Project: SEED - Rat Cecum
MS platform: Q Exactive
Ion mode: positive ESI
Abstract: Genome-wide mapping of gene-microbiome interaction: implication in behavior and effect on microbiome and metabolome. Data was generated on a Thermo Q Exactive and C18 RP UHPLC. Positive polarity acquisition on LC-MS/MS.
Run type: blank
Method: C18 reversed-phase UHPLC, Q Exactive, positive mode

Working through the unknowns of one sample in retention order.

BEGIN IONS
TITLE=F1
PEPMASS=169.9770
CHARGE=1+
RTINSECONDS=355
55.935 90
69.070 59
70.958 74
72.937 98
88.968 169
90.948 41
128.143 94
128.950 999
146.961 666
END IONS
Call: Reads as inorganic or metal-containing ion.

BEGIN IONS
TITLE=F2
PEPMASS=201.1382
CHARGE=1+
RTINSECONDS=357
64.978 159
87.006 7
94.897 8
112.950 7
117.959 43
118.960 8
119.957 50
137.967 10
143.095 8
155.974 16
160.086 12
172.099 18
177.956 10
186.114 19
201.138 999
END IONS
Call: Reads as inorganic or metal-containing ion. A better scan would help confirm this.

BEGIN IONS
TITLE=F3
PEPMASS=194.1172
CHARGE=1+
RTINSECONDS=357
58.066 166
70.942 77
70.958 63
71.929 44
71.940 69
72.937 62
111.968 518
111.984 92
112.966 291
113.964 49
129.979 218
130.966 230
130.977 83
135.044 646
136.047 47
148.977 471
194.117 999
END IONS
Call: C11H16NO2+; most likely C11H16NO2 as [M]+. No structure assigned.

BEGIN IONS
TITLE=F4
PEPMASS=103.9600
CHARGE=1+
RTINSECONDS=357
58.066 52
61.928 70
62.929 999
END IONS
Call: Reads as inorganic or metal-containing ion.

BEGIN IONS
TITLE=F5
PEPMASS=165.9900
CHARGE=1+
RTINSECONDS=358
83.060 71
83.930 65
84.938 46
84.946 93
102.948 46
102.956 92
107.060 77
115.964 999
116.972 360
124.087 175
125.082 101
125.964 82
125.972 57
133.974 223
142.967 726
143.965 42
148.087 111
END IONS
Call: Reads as inorganic or metal-containing ion.

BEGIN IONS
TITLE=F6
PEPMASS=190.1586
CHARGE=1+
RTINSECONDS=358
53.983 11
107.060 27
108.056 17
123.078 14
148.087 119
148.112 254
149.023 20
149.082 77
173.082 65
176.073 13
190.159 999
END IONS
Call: Ion formula C13H20N+; adduct and structure open. A better scan would help confirm this.

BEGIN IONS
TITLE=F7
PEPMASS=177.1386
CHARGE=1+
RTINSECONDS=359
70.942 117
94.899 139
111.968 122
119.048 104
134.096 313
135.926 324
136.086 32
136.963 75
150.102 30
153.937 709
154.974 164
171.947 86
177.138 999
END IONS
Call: Best ion formula, uncertain: C11H17N2+.

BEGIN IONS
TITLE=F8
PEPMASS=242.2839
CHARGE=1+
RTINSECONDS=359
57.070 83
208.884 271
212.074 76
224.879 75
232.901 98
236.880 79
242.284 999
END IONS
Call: Ion formula C16H36N+; adduct and structure open.
